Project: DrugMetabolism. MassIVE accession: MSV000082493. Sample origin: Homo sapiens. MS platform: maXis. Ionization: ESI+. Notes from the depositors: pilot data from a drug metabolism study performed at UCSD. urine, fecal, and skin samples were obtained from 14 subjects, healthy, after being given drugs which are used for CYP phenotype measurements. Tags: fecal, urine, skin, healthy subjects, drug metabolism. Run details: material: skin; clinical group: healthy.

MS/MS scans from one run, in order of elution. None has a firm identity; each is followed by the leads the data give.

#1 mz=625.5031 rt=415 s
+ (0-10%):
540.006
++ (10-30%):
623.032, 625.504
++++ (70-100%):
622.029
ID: Tentative composition C35H70NaO7+. Another ion of the same compound would help confirm this. Some main peaks are unassigned, so the spectrum may be mixed.

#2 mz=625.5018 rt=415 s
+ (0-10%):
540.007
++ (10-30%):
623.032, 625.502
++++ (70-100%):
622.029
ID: Composition C35H70NaO7+; not identified further. Another ion of the same compound would help confirm this. Some main peaks are unassigned, so the spectrum may be mixed.

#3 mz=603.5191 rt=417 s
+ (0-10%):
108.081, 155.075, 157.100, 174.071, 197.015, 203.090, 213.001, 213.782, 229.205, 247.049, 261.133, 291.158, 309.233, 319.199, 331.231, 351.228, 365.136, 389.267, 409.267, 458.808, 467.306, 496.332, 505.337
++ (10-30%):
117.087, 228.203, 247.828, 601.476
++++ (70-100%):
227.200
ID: [M+H]+ of C35H70O7; a weak lead is CCCCCCCCCCCCCOCCOCCOCCOCCOCCOC(=O)CCCCCCCCCCC or something close to it. A better scan would help confirm this.
Structure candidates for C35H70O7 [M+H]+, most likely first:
- CCCCCCCCCCCCCOCCOCCOCCOCCOCCOC(=O)CCCCCCCCCCC: 51%
- none of these: 49%
Peaks:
- m/z 157.100 C12H13+
- m/z 203.090 C9H15O5+
- m/z 227.200 C14H27O2+
- m/z 261.133 C12H21O6+

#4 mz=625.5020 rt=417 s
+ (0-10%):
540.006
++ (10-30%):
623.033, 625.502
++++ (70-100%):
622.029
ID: Composition C35H70NaO7+; not identified further. Another ion of the same compound would help confirm this. Some main peaks are unassigned, so the spectrum may be mixed.

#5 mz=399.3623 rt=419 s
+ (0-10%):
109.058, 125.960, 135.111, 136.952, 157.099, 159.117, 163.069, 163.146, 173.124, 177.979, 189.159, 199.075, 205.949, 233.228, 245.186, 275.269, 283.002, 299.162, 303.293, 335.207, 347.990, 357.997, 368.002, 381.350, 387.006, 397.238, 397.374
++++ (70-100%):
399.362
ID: Tentative composition C28H47O+. A better scan would help confirm this.

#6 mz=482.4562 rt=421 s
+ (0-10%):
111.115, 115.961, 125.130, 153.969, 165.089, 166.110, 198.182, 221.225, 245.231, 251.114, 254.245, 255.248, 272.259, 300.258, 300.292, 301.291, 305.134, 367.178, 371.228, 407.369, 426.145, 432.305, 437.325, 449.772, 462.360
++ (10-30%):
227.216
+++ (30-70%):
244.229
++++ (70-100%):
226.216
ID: C30H60NO3+; most likely C30H59NO3 as [M+H]+. No structure assigned. Likely class: Fatty Acyls. A better scan would help confirm this.
Peaks:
- m/z 111.115 C8H15+
- m/z 226.216 C14H28NO+
- m/z 272.259 C16H34NO2+

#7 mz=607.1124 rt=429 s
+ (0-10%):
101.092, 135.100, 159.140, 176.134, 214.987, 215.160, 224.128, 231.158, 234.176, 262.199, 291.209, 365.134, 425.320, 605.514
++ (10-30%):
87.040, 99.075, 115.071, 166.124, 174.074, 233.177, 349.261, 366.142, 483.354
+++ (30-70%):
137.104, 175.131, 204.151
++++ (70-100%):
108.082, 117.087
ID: By mass alone: 135.100 C6H15O3+, 108.082 C7H10N+.

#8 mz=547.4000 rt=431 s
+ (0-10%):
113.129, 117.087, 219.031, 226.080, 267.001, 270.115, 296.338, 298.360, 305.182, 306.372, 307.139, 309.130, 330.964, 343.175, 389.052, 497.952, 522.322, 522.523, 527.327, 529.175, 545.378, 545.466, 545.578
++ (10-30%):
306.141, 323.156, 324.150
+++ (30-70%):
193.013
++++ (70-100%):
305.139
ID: [M+H]+ of C33H54O6; a weak lead is Tris(2-ethylhexyl)trimellitate, CCCCC(CC)COC(=O)c1ccc(C(=O)OCC(CC)CCCC)c(C(=O)OCC(CC)CCCC)c1 or something close to it. A better scan would help confirm this.
Structure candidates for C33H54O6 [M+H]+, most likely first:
- Tris(2-ethylhexyl)trimellitate, CCCCC(CC)COC(=O)c1ccc(C(=O)OCC(CC)CCCC)c(C(=O)OCC(CC)CCCC)c1: 31%
- tris(2-methylheptyl) benzene-1,2,4-tricarboxylate, CCCCCC(C)COC(=O)c1ccc(C(=O)OCC(C)CCCCC)c(C(=O)OCC(C)CCCCC)c1: 17%
- trioctyl benzene-1,2,4-tricarboxylate, CCCCCCCCOC(=O)c1ccc(C(=O)OCCCCCCCC)c(C(=O)OCCCCCCCC)c1: 11%
- CCCCCC(C)COC(=O)c1ccc(C(=O)OCCC(C)CCCC)c(C(=O)OCCCCC(C)CC)c1: 4%
- none of these: 37%
Peaks:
- m/z 193.013 C9H5O5+
- m/z 305.139 C17H21O5+

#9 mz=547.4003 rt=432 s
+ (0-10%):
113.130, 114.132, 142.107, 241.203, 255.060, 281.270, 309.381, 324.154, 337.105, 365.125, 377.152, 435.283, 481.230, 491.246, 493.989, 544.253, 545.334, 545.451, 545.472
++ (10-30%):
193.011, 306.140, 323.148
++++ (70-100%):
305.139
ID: C33H55O6+; most likely C33H54O6 as [M+H]+. No structure assigned. Likely class: Benzene and substituted derivatives.
Structure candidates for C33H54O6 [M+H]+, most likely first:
- Tris(2-ethylhexyl)trimellitate, CCCCC(CC)COC(=O)c1ccc(C(=O)OCC(CC)CCCC)c(C(=O)OCC(CC)CCCC)c1: 30%
- trioctyl benzene-1,2,4-tricarboxylate, CCCCCCCCOC(=O)c1ccc(C(=O)OCCCCCCCC)c(C(=O)OCCCCCCCC)c1: 14%
- tris(6-methylheptyl) benzene-1,2,4-tricarboxylate, CC(C)CCCCCOC(=O)c1ccc(C(=O)OCCCCCC(C)C)c(C(=O)OCCCCCC(C)C)c1: 9%
- trioctan-2-yl benzene-1,2,4-tricarboxylate, CCCCCCC(C)OC(=O)c1ccc(C(=O)OC(C)CCCCCC)c(C(=O)OC(C)CCCCCC)c1: 4%
- none of these: 43%
Peaks:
- m/z 113.130 C8H17+
- m/z 193.011 C9H5O5+
- m/z 305.139 C17H21O5+
- m/z 323.148 C17H23O6+

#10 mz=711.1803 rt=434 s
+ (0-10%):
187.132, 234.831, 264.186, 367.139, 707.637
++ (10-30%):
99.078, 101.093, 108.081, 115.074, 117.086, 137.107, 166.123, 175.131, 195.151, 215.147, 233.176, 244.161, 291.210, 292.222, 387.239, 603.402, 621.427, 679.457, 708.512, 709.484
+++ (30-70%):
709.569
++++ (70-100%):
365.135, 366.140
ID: By mass alone: 137.107 C8H13N2+, 108.081 C7H10N+.

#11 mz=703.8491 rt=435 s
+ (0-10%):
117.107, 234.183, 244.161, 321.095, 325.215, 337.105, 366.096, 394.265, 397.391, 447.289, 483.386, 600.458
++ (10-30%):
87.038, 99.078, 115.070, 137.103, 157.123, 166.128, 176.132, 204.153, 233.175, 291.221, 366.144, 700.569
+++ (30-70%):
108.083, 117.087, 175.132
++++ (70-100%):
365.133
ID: By mass alone: 157.123 C9H17O2+.

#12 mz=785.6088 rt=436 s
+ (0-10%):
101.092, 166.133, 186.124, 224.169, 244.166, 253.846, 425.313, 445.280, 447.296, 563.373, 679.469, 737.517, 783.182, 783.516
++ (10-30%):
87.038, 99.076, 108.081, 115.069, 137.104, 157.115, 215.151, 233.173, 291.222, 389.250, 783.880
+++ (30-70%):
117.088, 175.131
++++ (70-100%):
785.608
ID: By mass alone: 108.081 C7H10N+.

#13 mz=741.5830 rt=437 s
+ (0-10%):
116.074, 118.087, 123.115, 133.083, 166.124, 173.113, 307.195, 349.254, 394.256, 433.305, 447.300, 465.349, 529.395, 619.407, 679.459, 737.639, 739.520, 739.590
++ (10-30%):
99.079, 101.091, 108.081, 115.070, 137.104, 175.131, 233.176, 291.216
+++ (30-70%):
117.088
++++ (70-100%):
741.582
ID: By mass alone: 118.087 C5H12NO2+, 108.081 C7H10N+.

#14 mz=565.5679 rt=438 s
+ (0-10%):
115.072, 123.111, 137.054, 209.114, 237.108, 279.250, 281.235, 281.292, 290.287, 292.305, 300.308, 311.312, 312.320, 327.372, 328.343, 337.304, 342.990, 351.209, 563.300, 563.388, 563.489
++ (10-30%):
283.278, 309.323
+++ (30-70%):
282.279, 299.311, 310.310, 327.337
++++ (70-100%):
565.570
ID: [M+H]+ of C36H72N2O2; a weak lead is N-[2-(hexadecanoylamino)ethyl]octadecanamide, CCCCCCCCCCCCCCCCCC(=O)NCCNC(=O)CCCCCCCCCCCCCCC or something close to it. A better scan would help confirm this.
Structure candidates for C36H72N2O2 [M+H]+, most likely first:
- N-[2-(hexadecanoylamino)ethyl]octadecanamide, CCCCCCCCCCCCCCCCCC(=O)NCCNC(=O)CCCCCCCCCCCCCCC: 69%
- none of these: 31%
Peaks:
- m/z 281.292 C18H37N2+
- m/z 282.279 C18H36NO+
- m/z 309.323 C20H41N2+
- m/z 310.310 C20H40NO+
- m/z 327.337 C20H43N2O+
- m/z 327.372 C21H47N2+
- m/z 565.570 C36H73N2O2+ precursor

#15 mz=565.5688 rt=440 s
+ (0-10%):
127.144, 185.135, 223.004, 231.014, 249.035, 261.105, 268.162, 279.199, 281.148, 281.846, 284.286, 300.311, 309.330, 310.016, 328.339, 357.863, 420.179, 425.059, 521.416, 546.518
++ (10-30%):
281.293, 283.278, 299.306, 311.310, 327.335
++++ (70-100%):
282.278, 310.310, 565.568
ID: Likely N-[2-(hexadecanoylamino)ethyl]octadecanamide, CCCCCCCCCCCCCCCCCC(=O)NCCNC(=O)CCCCCCCCCCCCCCC or a close isomer (C36H72N2O2, [M+H]+).
Structure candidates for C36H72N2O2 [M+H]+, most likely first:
- N-[2-(hexadecanoylamino)ethyl]octadecanamide, CCCCCCCCCCCCCCCCCC(=O)NCCNC(=O)CCCCCCCCCCCCCCC: 71%
- none of these: 29%
Peaks:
- m/z 281.293 C18H37N2+
- m/z 282.278 C18H36NO+
- m/z 299.306 C18H39N2O+
- m/z 310.310 C20H40NO+
- m/z 327.335 C20H43N2O+
- m/z 565.568 C36H73N2O2+ precursor
